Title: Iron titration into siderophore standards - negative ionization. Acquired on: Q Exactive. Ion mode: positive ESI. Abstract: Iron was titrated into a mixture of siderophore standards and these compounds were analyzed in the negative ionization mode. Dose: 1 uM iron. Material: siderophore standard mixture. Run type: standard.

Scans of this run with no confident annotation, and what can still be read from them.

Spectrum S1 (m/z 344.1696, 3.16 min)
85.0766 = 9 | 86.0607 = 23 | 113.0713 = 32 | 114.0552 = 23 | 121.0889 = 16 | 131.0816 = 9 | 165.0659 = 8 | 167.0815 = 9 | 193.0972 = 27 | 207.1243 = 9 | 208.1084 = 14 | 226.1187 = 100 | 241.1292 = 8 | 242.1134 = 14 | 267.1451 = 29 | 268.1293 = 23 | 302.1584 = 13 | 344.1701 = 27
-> Mass differences fit C2H2O to 302.1584. By mass alone: 167.0815 C8H11N2O2+, 131.0816 C5H11N2O2+, 114.0552 C5H8NO2+, 113.0713 C5H9N2O+, 86.0607 C4H8NO+, 85.0766 C4H9N2+. Formula: undetermined. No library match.

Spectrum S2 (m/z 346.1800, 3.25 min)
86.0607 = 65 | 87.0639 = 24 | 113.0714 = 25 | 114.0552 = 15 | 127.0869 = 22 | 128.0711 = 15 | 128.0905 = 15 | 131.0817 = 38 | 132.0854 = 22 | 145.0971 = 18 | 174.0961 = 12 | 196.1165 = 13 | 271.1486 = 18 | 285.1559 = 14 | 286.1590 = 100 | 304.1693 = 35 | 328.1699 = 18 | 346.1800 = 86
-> Tentative composition C14H25N4O6+. The selected precursor is its M+1 isotope peak.

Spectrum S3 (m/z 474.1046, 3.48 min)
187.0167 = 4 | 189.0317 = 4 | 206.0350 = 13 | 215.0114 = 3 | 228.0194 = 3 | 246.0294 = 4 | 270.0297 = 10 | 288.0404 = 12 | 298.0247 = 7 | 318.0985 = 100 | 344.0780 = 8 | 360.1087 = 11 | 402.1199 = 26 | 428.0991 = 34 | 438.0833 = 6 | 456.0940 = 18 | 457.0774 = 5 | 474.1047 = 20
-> Likely metal adduct ion. (p = 0.58)

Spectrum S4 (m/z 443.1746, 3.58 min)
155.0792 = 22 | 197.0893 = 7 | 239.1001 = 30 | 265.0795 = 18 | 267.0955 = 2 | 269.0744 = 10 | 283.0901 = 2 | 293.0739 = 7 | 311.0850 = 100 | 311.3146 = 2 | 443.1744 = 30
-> Likely Schizokinen, CC(=O)N(O)CCCNC(=O)CC(O)(CC(=O)NCCCN(O)C(C)=O)C(=O)O (C16H28N4O9, [M+Na]+). (p = 0.72).
Candidates for C16H28N4O9 [M+Na]+, with the chance of each: Schizokinen, CC(=O)N(O)CCCNC(=O)CC(O)(CC(=O)NCCCN(O)C(C)=O)C(=O)O (72%); CC(CCN(O)C=O)NC(=O)CC(O)(CC(=O)NC(C)CCN(O)C=O)C(=O)O (6%); something else (22%)
Peaks: 155.0792 C5H12N2NaO2+; 197.0893 C7H14N2NaO3+; 239.1001 C9H16N2NaO4+; 265.0795 C10H14N2NaO5+; 269.0744 C9H14N2NaO6+; 443.1744 precursor

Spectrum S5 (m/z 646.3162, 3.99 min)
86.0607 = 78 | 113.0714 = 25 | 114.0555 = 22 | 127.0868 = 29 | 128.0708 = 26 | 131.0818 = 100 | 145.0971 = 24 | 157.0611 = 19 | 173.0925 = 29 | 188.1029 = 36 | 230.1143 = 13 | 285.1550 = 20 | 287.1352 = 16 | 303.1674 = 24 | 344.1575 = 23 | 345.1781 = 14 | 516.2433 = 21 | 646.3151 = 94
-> Tentative composition C25H44N9O11+. (p = 0.69).
Peaks: 86.0607 C4H8NO+; 113.0714 C5H9N2O+; 114.0555 C5H8NO2+; 127.0868 C6H11N2O+; 128.0708 C6H10NO2+; 131.0818 C5H11N2O2+; 145.0971 C6H13N2O2+; 157.0611 C6H9N2O3+; 173.0925 C7H13N2O3+; 188.1029 C7H14N3O3+; 646.3151 precursor

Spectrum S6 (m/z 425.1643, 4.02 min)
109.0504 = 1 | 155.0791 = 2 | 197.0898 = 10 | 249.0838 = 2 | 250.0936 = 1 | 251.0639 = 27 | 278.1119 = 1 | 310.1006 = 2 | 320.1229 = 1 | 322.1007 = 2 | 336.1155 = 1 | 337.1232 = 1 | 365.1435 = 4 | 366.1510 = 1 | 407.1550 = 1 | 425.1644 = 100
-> Likely CC(=O)N(O)CCCNC(=O)CC1(O)CC(=O)N(CCCN(O)C(C)=O)C1=O (C16H26N4O8, [M+Na]+). (p = 0.77).
Candidates for C16H26N4O8 [M+Na]+, with the chance of each: CC(=O)N(O)CCCNC(=O)CC1(O)CC(=O)N(CCCN(O)C(C)=O)C1=O (77%); something else (23%)
Peaks: 155.0791 C5H12N2NaO2+; 197.0898 C7H14N2NaO3+; 251.0639 C9H12N2NaO5+; 310.1006 C11H17N3NaO6+; 322.1007 C12H17N3NaO6+; 365.1435 C14H22N4NaO6+ (C2H4O2 lost); 407.1550 C16H24N4NaO7+ (H2O lost); 425.1644 precursor

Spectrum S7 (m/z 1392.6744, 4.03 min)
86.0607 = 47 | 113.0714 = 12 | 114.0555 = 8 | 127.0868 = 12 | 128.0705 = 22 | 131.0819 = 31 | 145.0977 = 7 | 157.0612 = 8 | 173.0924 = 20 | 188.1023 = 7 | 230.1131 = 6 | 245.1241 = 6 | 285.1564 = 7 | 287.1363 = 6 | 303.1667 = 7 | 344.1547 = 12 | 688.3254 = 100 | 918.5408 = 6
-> By mass alone: 173.0924 C7H13N2O3+, 157.0612 C6H9N2O3+, 145.0977 C6H13N2O2+, 131.0819 C5H11N2O2+, 128.0705 C6H10NO2+, 127.0868 C6H11N2O+, 114.0555 C5H8NO2+, 113.0714 C5H9N2O+, 86.0607 C4H8NO+. Formula: undetermined. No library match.

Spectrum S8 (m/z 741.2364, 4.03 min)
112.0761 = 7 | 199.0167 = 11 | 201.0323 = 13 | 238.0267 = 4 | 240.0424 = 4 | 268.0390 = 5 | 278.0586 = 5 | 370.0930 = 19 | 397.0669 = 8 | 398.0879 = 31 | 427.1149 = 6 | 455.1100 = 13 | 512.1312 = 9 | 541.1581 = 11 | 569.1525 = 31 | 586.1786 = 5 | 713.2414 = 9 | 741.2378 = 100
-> Mass differences fit CO to 713.2414. By mass alone: 112.0761 C6H10NO+. Formula: undetermined. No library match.

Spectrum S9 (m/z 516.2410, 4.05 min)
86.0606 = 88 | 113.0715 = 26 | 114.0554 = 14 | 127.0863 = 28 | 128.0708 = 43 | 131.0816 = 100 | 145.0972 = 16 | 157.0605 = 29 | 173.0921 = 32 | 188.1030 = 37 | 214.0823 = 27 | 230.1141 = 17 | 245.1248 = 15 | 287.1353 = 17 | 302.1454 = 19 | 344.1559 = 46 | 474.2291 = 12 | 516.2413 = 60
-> Tentative composition C20H34N7O9+. (p = 0.65).
Candidates for C20H33N7O9 [M+H]+, with the chance of each: CC(=O)N(O)CCCC1NC(=O)CNC(=O)CNC(=O)CNC(=O)C(CCCN(O)C(C)=O)NC1=O (in silico) (11%); something else (89%)
Peaks: 86.0606 C4H8NO+; 113.0715 C5H9N2O+; 114.0554 C5H8NO2+; 127.0863 C6H11N2O+; 128.0708 C6H10NO2+; 131.0816 C5H11N2O2+; 145.0972 C6H13N2O2+; 157.0605 C6H9N2O3+; 173.0921 C7H13N2O3+; 188.1030 C7H14N3O3+; 214.0823 C8H12N3O4+; 245.1248 C9H17N4O4+; 287.1353 C11H19N4O5+; 344.1559 C13H22N5O6+; 474.2291 C18H32N7O8+ (C2H2O lost); 516.2413 precursor

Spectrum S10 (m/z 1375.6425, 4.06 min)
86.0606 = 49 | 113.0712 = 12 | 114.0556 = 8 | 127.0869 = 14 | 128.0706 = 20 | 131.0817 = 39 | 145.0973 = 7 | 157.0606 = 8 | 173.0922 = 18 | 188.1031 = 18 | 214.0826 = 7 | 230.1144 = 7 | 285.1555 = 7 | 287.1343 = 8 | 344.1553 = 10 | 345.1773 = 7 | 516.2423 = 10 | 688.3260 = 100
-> Possibly a dimer of the ion at 688.3260. By mass alone: 173.0922 C7H13N2O3+, 157.0606 C6H9N2O3+, 145.0973 C6H13N2O2+, 131.0817 C5H11N2O2+, 128.0706 C6H10NO2+, 127.0869 C6H11N2O+, 114.0556 C5H8NO2+, 113.0712 C5H9N2O+, 86.0606 C4H8NO+. Formula: undetermined. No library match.

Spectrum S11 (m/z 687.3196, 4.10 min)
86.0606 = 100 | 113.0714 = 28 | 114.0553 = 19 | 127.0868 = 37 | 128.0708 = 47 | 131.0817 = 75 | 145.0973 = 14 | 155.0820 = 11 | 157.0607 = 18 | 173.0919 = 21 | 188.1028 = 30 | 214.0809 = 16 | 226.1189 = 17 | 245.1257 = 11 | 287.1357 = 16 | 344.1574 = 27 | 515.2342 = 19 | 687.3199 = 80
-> By mass alone: 173.0919 C7H13N2O3+, 157.0607 C6H9N2O3+, 155.0820 C7H11N2O2+, 145.0973 C6H13N2O2+, 131.0817 C5H11N2O2+, 128.0708 C6H10NO2+, 127.0868 C6H11N2O+, 114.0553 C5H8NO2+, 113.0714 C5H9N2O+, 86.0606 C4H8NO+. Candidate ion formulas, none certain: C29H47N6O13+ (score 0.20, explains 100%). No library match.

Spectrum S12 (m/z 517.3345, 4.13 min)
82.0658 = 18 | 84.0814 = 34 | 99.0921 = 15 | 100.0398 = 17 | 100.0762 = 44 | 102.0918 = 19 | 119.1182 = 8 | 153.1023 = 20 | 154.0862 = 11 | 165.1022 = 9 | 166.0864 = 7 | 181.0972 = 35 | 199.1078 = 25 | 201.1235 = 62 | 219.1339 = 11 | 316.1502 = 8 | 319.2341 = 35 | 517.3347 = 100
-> [M+H]+ of C23H44N6O7; a weak lead is abloxime / IC202C, NCCCCCN(O)C(=O)CCC(=O)NCCCCCN(O)C(=O)CCC(=O)NCCCCC=NO or something close to it. (p = 0.65).
Candidates for C23H44N6O7 [M+H]+, with the chance of each: abloxime / IC202C, NCCCCCN(O)C(=O)CCC(=O)NCCCCCN(O)C(=O)CCC(=O)NCCCCC=NO (21%); something else (79%)
Peaks: 82.0658 C5H8N+; 84.0814 C5H10N+; 99.0921 C5H11N2+; 100.0398 C4H6NO2+; 100.0762 C5H10NO+; 102.0918 C5H12NO+; 119.1182 C5H15N2O+; 153.1023 C8H13N2O+; 154.0862 C8H12NO2+; 165.1022 C9H13N2O+; 166.0864 C9H12NO2+; 181.0972 C9H13N2O2+; 199.1078 C9H15N2O3+; 201.1235 C9H17N2O3+; 219.1339 C9H19N2O4+; 316.1502 C13H22N3O6+; 319.2341 C14H31N4O4+; 517.3347 precursor

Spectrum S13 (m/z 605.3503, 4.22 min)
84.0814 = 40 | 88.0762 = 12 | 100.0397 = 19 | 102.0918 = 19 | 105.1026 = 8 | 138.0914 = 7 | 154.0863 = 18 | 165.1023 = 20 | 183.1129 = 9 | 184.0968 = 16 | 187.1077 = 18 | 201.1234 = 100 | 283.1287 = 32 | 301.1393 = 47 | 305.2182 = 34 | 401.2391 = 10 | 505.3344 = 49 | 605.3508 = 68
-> [M+H]+ of C26H48N6O10; a weak lead is NCCCCN(O)C(=O)CCC(=O)NCCCCCN(O)C(=O)CCC(=O)NCCCCCN(O)C(=O)CCC(=O)O or something close to it. Class: Fatty Acyls. (p = 0.52).
Candidates for C26H48N6O10 [M+H]+, with the chance of each: NCCCCN(O)C(=O)CCC(=O)NCCCCCN(O)C(=O)CCC(=O)NCCCCCN(O)C(=O)CCC(=O)O (28%); NCCCCCN(O)C(=O)CCC(=O)NCCCCCN(O)C(=O)CCC(=O)NCCCCN(O)C(=O)CCC(=O)O (24%); NCCCCCN(O)C(=O)CCC(=O)NCCCCN(O)C(=O)CCC(=O)NCCCCCN(O)C(=O)CCC(=O)O (6%); something else (42%)
Peaks: 84.0814 C5H10N+; 88.0762 C4H10NO+; 100.0397 C4H6NO2+; 102.0918 C5H12NO+; 105.1026 C4H13N2O+; 138.0914 C8H12NO+; 154.0863 C8H12NO2+; 165.1023 C9H13N2O+; 183.1129 C9H15N2O2+; 184.0968 C9H14NO3+; 187.1077 C8H15N2O3+; 201.1234 C9H17N2O3+; 283.1287 C13H19N2O5+; 301.1393 C13H21N2O6+; 305.2182 C13H29N4O4+; 505.3344 C22H45N6O7+; 605.3508 precursor

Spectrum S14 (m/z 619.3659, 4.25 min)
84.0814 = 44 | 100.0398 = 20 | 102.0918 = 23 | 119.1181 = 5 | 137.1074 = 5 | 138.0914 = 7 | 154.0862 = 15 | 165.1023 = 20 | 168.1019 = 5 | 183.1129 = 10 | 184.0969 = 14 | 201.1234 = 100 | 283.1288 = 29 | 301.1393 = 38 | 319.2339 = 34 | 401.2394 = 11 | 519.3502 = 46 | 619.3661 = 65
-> Tentatively Desferrioxamine G1, NCCCCCN(O)C(=O)CCC(O)=NCCCCCN(O)C(=O)CCC(O)=NCCCCCN(O)C(=O)CCC(=O)O (C27H50N6O10, [M+H]+). (p = 0.60).
Candidates for C27H50N6O10 [M+H]+, with the chance of each: Desferrioxamine G1, NCCCCCN(O)C(=O)CCC(O)=NCCCCCN(O)C(=O)CCC(O)=NCCCCCN(O)C(=O)CCC(=O)O (60%); something else (40%)
Peaks: 84.0814 C5H10N+; 100.0398 C4H6NO2+; 102.0918 C5H12NO+; 119.1181 C5H15N2O+; 137.1074 C8H13N2+; 138.0914 C8H12NO+; 154.0862 C8H12NO2+; 165.1023 C9H13N2O+; 168.1019 C9H14NO2+; 183.1129 C9H15N2O2+; 184.0969 C9H14NO3+; 201.1234 C9H17N2O3+; 283.1288 C13H19N2O5+; 301.1393 C13H21N2O6+; 319.2339 C14H31N4O4+; 519.3502 C23H47N6O7+; 619.3661 precursor

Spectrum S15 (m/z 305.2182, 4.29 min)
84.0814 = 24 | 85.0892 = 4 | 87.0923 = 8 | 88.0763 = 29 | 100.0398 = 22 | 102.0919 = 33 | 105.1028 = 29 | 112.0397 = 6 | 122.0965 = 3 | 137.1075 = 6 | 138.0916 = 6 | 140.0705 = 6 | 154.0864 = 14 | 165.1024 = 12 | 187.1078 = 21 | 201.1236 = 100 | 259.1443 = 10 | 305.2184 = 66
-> C13H29N4O4+; most likely C13H28N4O4 as [M+H]+. No structure assigned. (p = 0.80).
Candidates for C13H28N4O4 [M+H]+, with the chance of each: NCCCCN(O)C(=O)CCC(=O)NCCCCCNO (in silico) (15%); NCCCCCN(O)C(=O)CCC(=O)NCCCCNO (in silico) (5%); something else (80%)
Peaks: 84.0814 C5H10N+; 87.0923 C4H11N2+; 88.0763 C4H10NO+; 100.0398 C4H6NO2+; 102.0919 C5H12NO+; 105.1028 C4H13N2O+; 112.0397 C5H6NO2+; 137.1075 C8H13N2+; 138.0916 C8H12NO+; 140.0705 C7H10NO2+; 154.0864 C8H12NO2+; 165.1024 C9H13N2O+; 187.1078 C8H15N2O3+; 201.1236 C9H17N2O3+; 305.2184 precursor
